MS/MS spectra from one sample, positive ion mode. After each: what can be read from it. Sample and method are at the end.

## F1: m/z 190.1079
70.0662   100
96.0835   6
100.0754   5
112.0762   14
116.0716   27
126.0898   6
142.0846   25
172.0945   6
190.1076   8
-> Ion formula probably C8H16NO4+. It comes off at 0.3 min.
Assigned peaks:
70.0662 C4H8N+
100.0754 C5H10NO+ loss of C3H6O3
112.0762 C6H10NO+ loss of C2H6O3
116.0716 C5H10NO2+ loss of C3H6O2
190.1076 C8H16NO4+ precursor

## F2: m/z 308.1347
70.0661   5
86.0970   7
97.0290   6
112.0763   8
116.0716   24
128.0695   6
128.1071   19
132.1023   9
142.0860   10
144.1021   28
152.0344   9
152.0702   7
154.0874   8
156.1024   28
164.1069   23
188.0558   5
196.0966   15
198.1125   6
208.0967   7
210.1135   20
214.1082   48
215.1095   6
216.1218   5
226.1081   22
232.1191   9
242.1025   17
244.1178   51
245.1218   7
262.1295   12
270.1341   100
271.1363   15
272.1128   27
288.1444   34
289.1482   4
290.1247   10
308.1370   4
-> Likely formula C12H21NO8 ([M+H]+, ion C12H22NO8+). Class: Carboxylic acids and derivatives. It comes off at 0.4 min.
Assigned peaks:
70.0661 C4H8N+
86.0970 C5H12N+
97.0290 C5H5O2+
112.0763 C6H10NO+
116.0716 C5H10NO2+
128.1071 C7H14NO+
132.1023 C6H14NO2+
142.0860 C7H12NO2+
144.1021 C7H14NO2+
152.0344 C7H6NO3+
152.0702 C8H10NO2+
154.0874 C8H12NO2+
156.1024 C8H14NO2+
164.1069 C10H14NO+
188.0558 C7H10NO5+
196.0966 C10H14NO3+
198.1125 C10H16NO3+
208.0967 C11H14NO3+
210.1135 C11H16NO3+ loss of CH6O5
214.1082 C10H16NO4+ loss of C2H6O4
226.1081 C11H16NO4+ loss of CH6O4
232.1191 C10H18NO5+ loss of C2H4O3
242.1025 C11H16NO5+ loss of CH6O3
244.1178 C11H18NO5+ loss of CH2O2 + H2O
262.1295 C11H20NO6+ loss of CH2O2
272.1128 C12H18NO6+ loss of 2 H2O
290.1247 C12H20NO7+ loss of H2O
308.1370 C12H22NO8+ precursor
Possible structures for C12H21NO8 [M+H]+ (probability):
CC(C)CC(NC(=O)C(O)C(O)C(O)C(O)C=O)C(=O)O (in silico) (0.05)
CC(C)CC(NC(=O)C1OC(O)C(O)C(O)C1O)C(=O)O (in silico) (0.05)
other (0.90)

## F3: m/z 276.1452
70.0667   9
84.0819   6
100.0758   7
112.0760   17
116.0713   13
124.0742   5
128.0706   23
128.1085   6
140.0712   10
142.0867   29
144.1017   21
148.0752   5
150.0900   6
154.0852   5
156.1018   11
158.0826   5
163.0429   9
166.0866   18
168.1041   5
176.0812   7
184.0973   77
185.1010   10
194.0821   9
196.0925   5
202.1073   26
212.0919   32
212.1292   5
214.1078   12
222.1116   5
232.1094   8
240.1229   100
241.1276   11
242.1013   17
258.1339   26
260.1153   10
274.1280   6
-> Likely formula C12H21NO6 ([M+H]+, ion C12H22NO6+). It comes off at 0.4 min.
Assigned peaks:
84.0819 C5H10N+
100.0758 C5H10NO+
112.0760 C6H10NO+
116.0713 C5H10NO2+
128.0706 C6H10NO2+
140.0712 C7H10NO2+
142.0867 C7H12NO2+
144.1017 C7H14NO2+
148.0752 C9H10NO+
156.1018 C8H14NO2+
166.0866 C9H12NO2+
184.0973 C9H14NO3+ loss of C3H8O3
194.0821 C10H12NO3+ loss of C2H10O3
202.1073 C9H16NO4+ loss of C3H6O2
212.0919 C10H14NO4+ loss of C2H8O2
212.1292 C11H18NO3+ loss of CH2O2 + H2O
214.1078 C10H16NO4+ loss of C2H6O2
240.1229 C12H18NO4+ loss of 2 H2O
258.1339 C12H20NO5+ loss of H2O

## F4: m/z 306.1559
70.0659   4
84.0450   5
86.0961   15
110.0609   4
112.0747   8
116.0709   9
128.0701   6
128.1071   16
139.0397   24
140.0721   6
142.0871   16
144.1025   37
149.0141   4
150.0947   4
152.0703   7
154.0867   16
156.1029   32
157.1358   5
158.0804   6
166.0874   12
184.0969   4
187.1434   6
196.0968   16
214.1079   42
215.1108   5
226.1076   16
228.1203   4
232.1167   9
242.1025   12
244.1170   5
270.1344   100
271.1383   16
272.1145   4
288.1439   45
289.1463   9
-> Likely formula C13H23NO7 ([M+H]+, ion C13H24NO7+). It comes off at 0.6 min.
Assigned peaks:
70.0659 C4H8N+
84.0450 C4H6NO+
86.0961 C5H12N+
110.0609 C6H8NO+
116.0709 C5H10NO2+
128.0701 C6H10NO2+
128.1071 C7H14NO+
139.0397 C7H7O3+
142.0871 C7H12NO2+
144.1025 C7H14NO2+
152.0703 C8H10NO2+
154.0867 C8H12NO2+
156.1029 C8H14NO2+
166.0874 C9H12NO2+
184.0969 C9H14NO3+
196.0968 C10H14NO3+
214.1079 C10H16NO4+ loss of C3H8O3
226.1076 C11H16NO4+ loss of C2H8O3
242.1025 C11H16NO5+ loss of C2H8O2
270.1344 C13H20NO5+ loss of 2 H2O
288.1439 C13H22NO6+ loss of H2O

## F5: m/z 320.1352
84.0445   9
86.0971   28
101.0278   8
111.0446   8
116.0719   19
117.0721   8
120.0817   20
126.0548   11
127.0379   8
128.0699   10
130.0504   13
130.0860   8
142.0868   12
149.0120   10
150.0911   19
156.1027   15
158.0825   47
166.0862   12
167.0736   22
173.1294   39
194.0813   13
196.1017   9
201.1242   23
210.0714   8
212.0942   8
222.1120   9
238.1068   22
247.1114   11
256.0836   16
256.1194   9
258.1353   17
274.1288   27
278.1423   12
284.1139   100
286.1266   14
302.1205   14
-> Ion formula probably C13H22NO8+. A better scan would help confirm this. It comes off at 0.6 min.
Assigned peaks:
84.0445 C4H6NO+
86.0971 C5H12N+
111.0446 C6H7O2+
120.0817 C8H10N+
126.0548 C6H8NO2+
128.0699 C6H10NO2+
130.0504 C5H8NO3+
130.0860 C6H12NO2+
142.0868 C7H12NO2+
150.0911 C9H12NO+
156.1027 C8H14NO2+
166.0862 C9H12NO2+
167.0736 C12H9N+•
194.0813 C10H12NO3+
222.1120 C12H16NO3+ loss of CH6O5
256.1194 C12H18NO5+ loss of CH2O2 + H2O
274.1288 C12H20NO6+ loss of CH2O2
284.1139 C13H18NO6+ loss of 2 H2O

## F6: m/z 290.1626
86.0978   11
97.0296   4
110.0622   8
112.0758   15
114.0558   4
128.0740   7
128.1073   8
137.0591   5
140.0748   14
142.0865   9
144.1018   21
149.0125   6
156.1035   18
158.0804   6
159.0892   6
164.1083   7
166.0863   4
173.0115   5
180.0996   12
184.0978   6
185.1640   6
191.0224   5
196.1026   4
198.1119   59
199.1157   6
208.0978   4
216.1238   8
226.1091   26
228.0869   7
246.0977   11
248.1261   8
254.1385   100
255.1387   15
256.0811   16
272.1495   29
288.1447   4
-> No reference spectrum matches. Formula: undetermined. By mass alone: 144.1018 C7H14NO2+, 142.0865 C7H12NO2+, 128.1073 C7H14NO+, 112.0758 C6H10NO+. It comes off at 0.7 min.

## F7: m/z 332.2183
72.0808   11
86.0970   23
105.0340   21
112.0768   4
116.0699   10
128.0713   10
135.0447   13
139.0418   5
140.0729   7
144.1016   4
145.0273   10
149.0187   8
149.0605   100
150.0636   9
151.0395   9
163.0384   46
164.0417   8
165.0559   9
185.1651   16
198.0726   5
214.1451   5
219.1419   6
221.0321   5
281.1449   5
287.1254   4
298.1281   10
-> Likely formula C15H29N3O5 ([M+H]+, ion C15H30N3O5+). It comes off at 0.8 min.
Assigned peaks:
72.0808 C4H10N+
86.0970 C5H12N+
105.0340 C7H5O+
112.0768 C6H10NO+
116.0699 C5H10NO2+
128.0713 C6H10NO2+
135.0447 C8H7O2+
144.1016 C7H14NO2+
149.0187 C3H5N2O5+
149.0605 C9H9O2+
151.0395 C8H7O3+
163.0384 C9H7O3+
165.0559 C9H9O3+
185.1651 C10H21N2O+
214.1451 C11H20NO3+

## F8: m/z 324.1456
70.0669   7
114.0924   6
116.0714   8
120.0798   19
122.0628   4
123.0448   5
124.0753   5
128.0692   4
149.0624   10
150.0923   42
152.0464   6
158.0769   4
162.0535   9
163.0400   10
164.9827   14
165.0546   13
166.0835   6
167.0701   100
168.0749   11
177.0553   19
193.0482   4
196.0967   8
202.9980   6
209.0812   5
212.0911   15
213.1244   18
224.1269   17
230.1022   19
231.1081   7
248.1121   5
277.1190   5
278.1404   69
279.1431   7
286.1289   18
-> Ion formula probably C16H22NO6+. It comes off at 1.0 min.
Assigned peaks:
114.0924 C6H12NO+
116.0714 C5H10NO2+
123.0448 C7H7O2+
124.0753 C7H10NO+
150.0923 C9H12NO+
163.0400 C9H7O3+
165.0546 C9H9O3+
167.0701 C9H11O3+
177.0553 C10H9O3+
196.0967 C10H14NO3+
209.0812 C11H13O4+
230.1022 C10H16NO5+ loss of C6H6O
286.1289 C13H20NO6+ loss of C3H2

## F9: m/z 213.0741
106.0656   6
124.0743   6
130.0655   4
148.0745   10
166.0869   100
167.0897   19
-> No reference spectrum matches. Formula: undetermined. By mass alone: 106.0656 C7H8N+. It comes off at 1.3 min.

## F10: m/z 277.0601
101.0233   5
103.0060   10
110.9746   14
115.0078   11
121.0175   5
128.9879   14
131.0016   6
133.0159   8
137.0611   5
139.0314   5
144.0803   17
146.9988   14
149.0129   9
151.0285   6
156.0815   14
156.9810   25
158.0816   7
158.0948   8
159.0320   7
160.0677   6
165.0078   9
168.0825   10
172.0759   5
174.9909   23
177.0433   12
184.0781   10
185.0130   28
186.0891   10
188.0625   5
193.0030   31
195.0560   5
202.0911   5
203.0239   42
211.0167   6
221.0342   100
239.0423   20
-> Likely metal adduct ion. It comes off at 1.5 min.

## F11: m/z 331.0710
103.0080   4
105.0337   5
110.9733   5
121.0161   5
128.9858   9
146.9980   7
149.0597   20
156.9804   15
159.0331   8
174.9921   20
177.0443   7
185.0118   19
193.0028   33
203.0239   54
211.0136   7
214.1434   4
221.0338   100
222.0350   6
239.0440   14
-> Likely calcium adduct ion: CaC12H19O8+. It comes off at 1.5 min.

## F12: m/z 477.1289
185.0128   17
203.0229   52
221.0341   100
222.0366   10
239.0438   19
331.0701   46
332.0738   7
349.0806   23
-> Likely metal adduct ion. A better scan would help confirm this. It comes off at 1.5 min.

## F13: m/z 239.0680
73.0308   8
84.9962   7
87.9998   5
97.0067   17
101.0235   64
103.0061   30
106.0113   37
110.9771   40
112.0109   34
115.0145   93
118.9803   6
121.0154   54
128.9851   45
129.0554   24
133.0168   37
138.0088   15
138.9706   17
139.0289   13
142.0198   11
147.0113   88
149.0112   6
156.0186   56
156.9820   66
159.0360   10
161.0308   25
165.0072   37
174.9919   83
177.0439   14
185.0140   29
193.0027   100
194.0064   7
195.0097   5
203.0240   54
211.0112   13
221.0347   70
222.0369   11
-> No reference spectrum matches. Formula: undetermined. By mass alone: 129.0554 C6H9O3+, 101.0235 C4H5O3+. It comes off at 1.5 min.

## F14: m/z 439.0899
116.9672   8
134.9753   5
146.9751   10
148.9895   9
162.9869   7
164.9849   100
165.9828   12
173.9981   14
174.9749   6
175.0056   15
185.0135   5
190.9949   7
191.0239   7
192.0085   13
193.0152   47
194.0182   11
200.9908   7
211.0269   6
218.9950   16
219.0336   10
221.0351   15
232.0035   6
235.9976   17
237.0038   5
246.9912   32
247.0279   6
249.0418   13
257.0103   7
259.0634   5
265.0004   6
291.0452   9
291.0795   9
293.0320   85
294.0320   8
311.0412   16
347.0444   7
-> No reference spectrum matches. Formula candidates: C15H20N4NaO8S+ (97% of fragment height). Precursor loses C6H10O4 to 293.0320. It comes off at 1.6 min.

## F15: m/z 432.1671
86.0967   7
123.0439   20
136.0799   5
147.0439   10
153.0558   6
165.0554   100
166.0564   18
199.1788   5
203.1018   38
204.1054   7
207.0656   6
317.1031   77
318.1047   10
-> Ion formula probably C22H26NO8+. It comes off at 2.2 min.
Assigned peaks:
86.0967 C5H12N+
123.0439 C7H7O2+
147.0439 C9H7O2+
153.0558 C8H9O3+
165.0554 C9H9O3+
207.0656 C11H11O4+
317.1031 C17H17O6+

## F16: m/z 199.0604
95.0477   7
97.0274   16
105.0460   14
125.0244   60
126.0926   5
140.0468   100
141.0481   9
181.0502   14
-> Tentatively Syringic acid, COc1cc(C(=O)O)cc(OC)c1O (C9H10O5, [M+H]+). This spectrum alone may not be enough to confirm it. It comes off at 2.6 min.
Assigned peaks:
125.0244 C6H5O3+ loss of C3H6O2
140.0468 C7H8O3+•
181.0502 C9H9O4+ loss of H2O
Possible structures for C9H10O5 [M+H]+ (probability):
Syringic acid, COc1cc(C(=O)O)cc(OC)c1O (0.51)
other (0.49)

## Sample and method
Source given for the study: food metagenome
Instrument: maXis
Study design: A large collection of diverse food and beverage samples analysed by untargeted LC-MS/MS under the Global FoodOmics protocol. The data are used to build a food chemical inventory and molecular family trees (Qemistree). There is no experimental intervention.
Sample: material: Kinsella estates wine 3 a from bottle; b from glass, undrunk; cabernet sauvignon 2012; method: dilution 1x
Title: GFOP - subsets - Qemistree
Repository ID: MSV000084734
